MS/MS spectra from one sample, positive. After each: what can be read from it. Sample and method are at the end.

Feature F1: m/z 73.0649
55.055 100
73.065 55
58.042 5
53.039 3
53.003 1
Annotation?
Ion C4H9O+, likely [M+H]+ of C4H8O; structure open. Likely class: Organooxygen compounds. Confidence 0.95. RT = 525 s.
Possible structures for C4H8O [M+H]+ (probability): Butanone, CCC(C)=O (47%); 2-methylpropanal, CC(C)C=O (11%); not listed (42%)
Peak assignments: 55.055 = C4H7+ loss of H2O; 73.065 = precursor

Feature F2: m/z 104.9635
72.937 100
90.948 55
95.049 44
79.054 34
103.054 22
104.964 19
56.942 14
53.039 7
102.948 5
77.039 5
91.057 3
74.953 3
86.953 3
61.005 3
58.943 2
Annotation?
Likely iron adduct ion: FeCH5O2+. Confidence 0.97. RT = 516 s

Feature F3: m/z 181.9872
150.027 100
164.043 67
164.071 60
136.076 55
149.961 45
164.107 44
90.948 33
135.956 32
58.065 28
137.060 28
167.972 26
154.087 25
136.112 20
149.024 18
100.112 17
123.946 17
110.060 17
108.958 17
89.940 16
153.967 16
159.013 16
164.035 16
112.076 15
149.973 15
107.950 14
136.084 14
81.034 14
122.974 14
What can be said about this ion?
Likely iron adduct ion: FeC3H10O5+. This scan alone may not settle the call. Confidence 0.85. RT = 516 s

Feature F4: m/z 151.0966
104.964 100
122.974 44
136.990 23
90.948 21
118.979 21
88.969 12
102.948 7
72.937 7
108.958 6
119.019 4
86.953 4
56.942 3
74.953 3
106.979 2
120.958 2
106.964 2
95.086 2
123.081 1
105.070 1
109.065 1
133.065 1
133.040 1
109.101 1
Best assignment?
Ion C6H15O4+, likely [M+H]+ of C6H14O4; structure open. Some main peaks are unassigned, so the spectrum may be mixed. RT = 524 s

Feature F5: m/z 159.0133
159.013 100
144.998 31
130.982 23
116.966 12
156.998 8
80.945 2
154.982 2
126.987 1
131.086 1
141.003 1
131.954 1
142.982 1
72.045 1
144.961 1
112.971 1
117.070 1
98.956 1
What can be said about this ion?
Neutral losses: C2H4 to 130.982, C3H6 to 116.966. No confident formula. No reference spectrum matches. RT = 523 s

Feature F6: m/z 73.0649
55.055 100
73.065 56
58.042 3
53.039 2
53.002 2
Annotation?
Ion C4H9O+, likely [M+H]+ of C4H8O; structure open. Likely class: Organooxygen compounds. Confidence 0.95. RT = 514 s.
Possible structures for C4H8O [M+H]+ (probability): Butanone, CCC(C)=O (47%); 2-methylpropanal, CC(C)C=O (11%); not listed (42%)
Peak assignments: 55.055 = C4H7+ loss of H2O; 73.065 = precursor

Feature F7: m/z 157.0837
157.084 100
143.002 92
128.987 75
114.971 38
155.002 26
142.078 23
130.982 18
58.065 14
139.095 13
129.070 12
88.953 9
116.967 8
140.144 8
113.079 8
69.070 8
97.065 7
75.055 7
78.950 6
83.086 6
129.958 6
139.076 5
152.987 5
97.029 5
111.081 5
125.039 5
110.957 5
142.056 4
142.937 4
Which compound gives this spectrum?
Fragments with one fitting formula: 97.029 C5H5O2+. No confident formula. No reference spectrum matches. RT = 524 s

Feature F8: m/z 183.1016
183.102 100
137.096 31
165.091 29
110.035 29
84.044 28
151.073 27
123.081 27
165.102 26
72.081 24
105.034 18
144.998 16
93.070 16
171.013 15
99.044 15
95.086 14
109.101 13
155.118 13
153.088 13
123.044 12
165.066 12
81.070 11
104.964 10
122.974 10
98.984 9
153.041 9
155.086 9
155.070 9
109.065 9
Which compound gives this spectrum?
Neutral losses: H2O to 165.091, CH2O2 to 137.096, C2H4O2 to 123.081, C2H2O3 to 109.101. Fragments with one fitting formula: 155.070 C8H11O3+, 137.096 C9H13O+, 123.081 C8H11O+, 110.035 C4H4N3O+, 109.101 C8H13+, 109.065 C7H9O+, 99.044 C5H7O2+, 95.086 C7H11+, 93.070 C7H9+, 81.070 C6H9+, 72.081 C4H10N+. No confident formula. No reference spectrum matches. RT = 517 s

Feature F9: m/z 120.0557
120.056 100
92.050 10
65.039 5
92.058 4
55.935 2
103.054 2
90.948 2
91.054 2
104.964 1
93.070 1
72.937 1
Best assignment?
The ion is C6H6N3+. RT = 518 s

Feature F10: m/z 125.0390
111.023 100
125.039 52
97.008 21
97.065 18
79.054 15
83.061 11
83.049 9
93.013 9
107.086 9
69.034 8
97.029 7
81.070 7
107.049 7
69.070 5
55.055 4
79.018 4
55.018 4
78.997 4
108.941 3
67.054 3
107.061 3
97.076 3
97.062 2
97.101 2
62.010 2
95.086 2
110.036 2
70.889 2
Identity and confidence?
Neutral losses: C2H4 to 97.008. No confident formula. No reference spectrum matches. RT = 524 s

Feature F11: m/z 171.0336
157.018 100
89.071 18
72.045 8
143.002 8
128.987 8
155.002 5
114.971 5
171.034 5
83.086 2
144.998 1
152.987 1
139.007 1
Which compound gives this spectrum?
Likely calcium adduct ion: CaC7H10NNa+. Confidence 0.72. RT = 523 s

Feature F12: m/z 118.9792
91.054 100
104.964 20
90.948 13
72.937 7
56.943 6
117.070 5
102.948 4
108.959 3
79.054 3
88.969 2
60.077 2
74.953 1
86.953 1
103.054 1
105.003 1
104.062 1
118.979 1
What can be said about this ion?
Neutral losses: C2H4 to 90.948. No confident formula. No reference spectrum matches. RT = 524 s

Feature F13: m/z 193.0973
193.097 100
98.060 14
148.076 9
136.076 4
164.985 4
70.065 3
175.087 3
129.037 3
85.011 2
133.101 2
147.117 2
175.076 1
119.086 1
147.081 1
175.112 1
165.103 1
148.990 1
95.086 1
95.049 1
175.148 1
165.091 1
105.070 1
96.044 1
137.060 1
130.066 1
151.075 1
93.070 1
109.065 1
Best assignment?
Ion C10H13N2O2+, likely [M+H]+ of C10H12N2O2; structure open. Confidence 0.85. RT = 523 s.
Possible structures for C10H12N2O2 [M+H]+ (probability): 2-(6-oxo-1H-pyridin-3-yl)pyrrolidine-1-carbaldehyde, O=CN1CCCC1c1ccc(=O)[nH]c1 (18%); not listed (82%)
Peak assignments: 70.065 = C4H8N+; 93.070 = C7H9+; 95.049 = C6H7O+ loss of C4H6N2O; 95.086 = C7H11+ loss of C3H2N2O2; 96.044 = C5H6NO+ loss of C5H7NO; 98.060 = C5H8NO+ loss of C5H5NO; 105.070 = C8H9+ loss of C2H4N2O2; 109.065 = C7H9O+ loss of C3H4N2O; 119.086 = C9H11+ loss of CH2N2O2; 130.066 = C9H8N+ loss of CH5NO2; 136.076 = C8H10NO+ loss of C2H3NO; 137.060 = C8H9O2+ loss of C2H4N2; 148.076 = C9H10NO+ loss of CH3NO; 151.075 = C9H11O2+ loss of CH2N2; 165.103 = C9H13N2O+ loss of CO; 175.087 = C10H11N2O+ loss of H2O; 193.097 = precursor

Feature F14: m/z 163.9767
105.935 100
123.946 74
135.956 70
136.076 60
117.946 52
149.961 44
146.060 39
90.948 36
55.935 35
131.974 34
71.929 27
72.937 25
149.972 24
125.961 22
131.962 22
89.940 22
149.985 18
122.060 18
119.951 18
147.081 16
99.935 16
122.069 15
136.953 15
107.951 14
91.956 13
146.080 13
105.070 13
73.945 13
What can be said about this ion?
Likely inorganic or metal-containing ion. Confidence 0.80. RT = 518 s

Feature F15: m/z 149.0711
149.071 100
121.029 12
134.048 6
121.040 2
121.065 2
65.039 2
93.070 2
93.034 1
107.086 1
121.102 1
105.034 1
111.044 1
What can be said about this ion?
The ion is C8H9N2O+. RT = 526 s

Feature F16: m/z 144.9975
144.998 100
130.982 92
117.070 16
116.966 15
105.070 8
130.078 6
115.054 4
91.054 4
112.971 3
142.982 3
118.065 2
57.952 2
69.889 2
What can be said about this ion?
Likely inorganic or metal-containing ion. Confidence 0.80. RT = 521 s

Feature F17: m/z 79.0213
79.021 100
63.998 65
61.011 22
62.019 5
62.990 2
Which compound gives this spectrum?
Dimethyl sulfoxide, C[S+](C)[O-]; C2H6OS, [M+H]+. No standard was run. Confidence 0.90. RT = 522 s.
Possible structures for C2H6OS [M+H]+ (probability): Dimethyl sulfoxide, C[S+](C)[O-] (90%); not listed (10%)
Peak assignments: 61.011 = C2H5S+ loss of H2O; 79.021 = precursor

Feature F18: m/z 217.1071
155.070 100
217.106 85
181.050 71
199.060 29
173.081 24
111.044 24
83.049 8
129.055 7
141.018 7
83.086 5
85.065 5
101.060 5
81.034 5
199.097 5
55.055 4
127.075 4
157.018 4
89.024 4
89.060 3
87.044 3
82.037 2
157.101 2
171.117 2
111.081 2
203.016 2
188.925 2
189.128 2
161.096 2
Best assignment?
Fragments with one fitting formula: 155.070 C8H11O3+, 129.055 C6H9O3+, 111.044 C6H7O2+, 101.060 C5H9O2+, 85.065 C5H9O+, 83.086 C6H11+, 83.049 C5H7O+, 81.034 C5H5O+. No confident formula. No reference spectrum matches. RT = 514 s

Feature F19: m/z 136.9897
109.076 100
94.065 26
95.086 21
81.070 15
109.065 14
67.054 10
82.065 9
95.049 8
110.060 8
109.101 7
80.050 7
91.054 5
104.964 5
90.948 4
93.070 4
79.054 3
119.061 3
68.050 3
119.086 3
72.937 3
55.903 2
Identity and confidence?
No confident formula. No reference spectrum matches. RT = 523 s

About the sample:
MS platform: Q Exactive HF
Extract: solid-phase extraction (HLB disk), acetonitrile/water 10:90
Method: LC-HRMS Q Exactive HF, positive mode
Setting: river, Luxembourg monitoring
Material: river surface water
Project: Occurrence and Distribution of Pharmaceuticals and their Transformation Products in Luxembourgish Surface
